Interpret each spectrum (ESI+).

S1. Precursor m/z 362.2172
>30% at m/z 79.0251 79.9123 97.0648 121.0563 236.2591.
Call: Composition C17H32NO7+; not identified further. A better scan would help confirm this. Some main peaks are unassigned, so the spectrum may be mixed. RT 8.9 min. Energy setting: 30.

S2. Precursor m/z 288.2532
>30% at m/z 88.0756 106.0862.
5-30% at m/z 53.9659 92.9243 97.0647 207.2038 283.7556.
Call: Tentatively Lauryl diethanolamide, CCCCCCCCCCCC(=O)N(CCO)CCO or a related isomer (C16H33NO3, [M+H]+). Estimated probability 0.56. The spectrum may be mixed. RT 8.9 min. Energy setting: 30.
Possible structures for C16H33NO3 [M+H]+ (probability): 56% Lauryl diethanolamide, CCCCCCCCCCCC(=O)N(CCO)CCO; 44% other
Peaks: m/z 106.0862 C4H12NO2+; m/z 97.0647 C6H9O+; m/z 88.0756 C4H10NO+

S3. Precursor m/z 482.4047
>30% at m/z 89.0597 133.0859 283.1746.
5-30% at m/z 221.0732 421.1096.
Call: C25H56NO7+; most likely C25H52O7 as [M+NH4]+. No structure assigned. Class: Organooxygen compounds. A better scan would help confirm this. Estimated probability 0.92. RT 8.9 min. Energy setting: 30.
Possible structures for C25H52O7 [M+NH4]+ (probability): 30% CCCCCCCCCCCCCOCCOCCOCCOCCOCCOCCO; 4% CCCCCCCCCCCC(C)OCCOCCOCCOCCOCCOCCO (in silico); 3% CC(C)CCCCCCCCCCOCCOCCOCCOCCOCCOCCO; 63% other
Peaks: m/z 283.1746 C12H27O7+

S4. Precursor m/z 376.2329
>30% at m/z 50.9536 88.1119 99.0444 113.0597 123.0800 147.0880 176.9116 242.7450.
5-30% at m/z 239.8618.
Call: Tentative composition C18H34NO7+. A better scan would help confirm this. Estimated probability 0.88. RT 8.9 min. Energy setting: 30.
Peaks: m/z 123.0800 C8H11O+; m/z 113.0597 C6H9O2+; m/z 99.0444 C5H7O2+; m/z 88.1119 C5H14N+

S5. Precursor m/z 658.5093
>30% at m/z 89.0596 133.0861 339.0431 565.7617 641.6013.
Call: C33H72NO11+; most likely C33H68O11 as [M+NH4]+. No structure assigned. Estimated probability 0.72. RT 8.9 min. Energy setting: 30.
Possible structures for C33H68O11 [M+NH4]+ (probability): 22% C13-Alcohol-10-ethoxylate, CCCCCCCCCCCCCOCCOCCOCCOCCOCCOCCOCCOCCOCCOCCO; 78% other
Peaks: m/z 133.0861 C6H13O3+; m/z 89.0596 C4H9O2+

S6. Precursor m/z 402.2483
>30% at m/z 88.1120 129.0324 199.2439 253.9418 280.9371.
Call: Tentative composition C20H36NO7+. A better scan would help confirm this. RT 8.9 min. Energy setting: 30.

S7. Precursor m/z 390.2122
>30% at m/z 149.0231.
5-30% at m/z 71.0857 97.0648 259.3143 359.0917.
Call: Low-mass fragments fit 97.0648 C6H9O+, 71.0857 C5H11+. The spectrum may be mixed. RT 8.9 min. Energy setting: 30.

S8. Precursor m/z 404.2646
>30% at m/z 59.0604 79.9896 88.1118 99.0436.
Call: Tentative composition C20H38NO7+. A better scan would help confirm this. Estimated probability 0.84. RT 8.9 min. Energy setting: 30.
Peaks: m/z 99.0436 C5H7O2+; m/z 88.1118 C5H14N+; m/z 79.9896 C4O2+•

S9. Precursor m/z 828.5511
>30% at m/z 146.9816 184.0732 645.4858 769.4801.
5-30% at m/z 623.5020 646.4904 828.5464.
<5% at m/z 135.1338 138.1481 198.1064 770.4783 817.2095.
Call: A weak lead: PC 38:6, C46H80NO8P, [M+Na]+. Estimated probability 0.65. RT 8.9 min. Energy setting: 30.
Peaks: m/z 828.5464 precursor; m/z 623.5020 C41H67O4+; m/z 146.9816 C2H5NaO4P+

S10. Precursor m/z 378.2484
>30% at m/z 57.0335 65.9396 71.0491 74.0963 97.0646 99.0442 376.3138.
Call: Tentative composition C18H36NO7+. Estimated probability 0.81. The spectrum may be mixed. RT 8.9 min. Energy setting: 30.
Peaks: m/z 99.0442 C5H7O2+; m/z 97.0646 C6H9O+; m/z 71.0491 C4H7O+; m/z 57.0335 C3H5O+

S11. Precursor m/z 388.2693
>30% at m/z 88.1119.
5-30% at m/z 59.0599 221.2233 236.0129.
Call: Tentative composition C20H38NO6+. A better scan would help confirm this. Estimated probability 0.77. The spectrum may be mixed. RT 8.9 min. Energy setting: 30.
Peaks: m/z 88.1119 C5H14N+

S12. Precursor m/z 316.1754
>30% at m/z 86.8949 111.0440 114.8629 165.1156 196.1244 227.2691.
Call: Tentative composition C15H26NO6+. A better scan would help confirm this. Some main peaks are unassigned, so the spectrum may be mixed. The spectrum may be mixed. RT 8.9 min. Energy setting: 30.

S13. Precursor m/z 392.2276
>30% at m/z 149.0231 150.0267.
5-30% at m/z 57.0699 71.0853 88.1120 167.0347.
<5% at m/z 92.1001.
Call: Tentative composition C18H34NO8+. This spectrum alone may not be enough to confirm it. Estimated probability 0.73. The spectrum may be mixed. RT 8.9 min. Energy setting: 30.
Peaks: m/z 149.0231 C8H5O3+; m/z 71.0853 C5H11+; m/z 57.0699 C4H9+

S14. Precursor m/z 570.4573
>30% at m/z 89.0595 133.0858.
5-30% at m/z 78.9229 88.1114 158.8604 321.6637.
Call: Tentative composition C29H64NO9+. Estimated probability 0.55. RT 8.9 min. Energy setting: 30.
Peaks: m/z 133.0858 C6H13O3+; m/z 89.0595 C4H9O2+

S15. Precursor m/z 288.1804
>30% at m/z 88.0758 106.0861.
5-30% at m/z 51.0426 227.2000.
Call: Composition C14H26NO5+; not identified further. A better scan would help confirm this. Estimated probability 0.96. The spectrum may be mixed. RT 8.9 min. Energy setting: 30.
Peaks: m/z 106.0861 C4H12NO2+; m/z 88.0758 C4H10NO+

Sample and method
Sample origin: Caenorhabditis elegans
Mass spectrometer: Thermo Orbitrap ID-X Tribrid
Method: positive mode lipidomics, C18
Material: whole worms (day 1 adults)
Genotype: osm-8(dr170) mutant
Time: day 1 adult
Medium: NGM plates with OP50, 51 mM NaCl
Run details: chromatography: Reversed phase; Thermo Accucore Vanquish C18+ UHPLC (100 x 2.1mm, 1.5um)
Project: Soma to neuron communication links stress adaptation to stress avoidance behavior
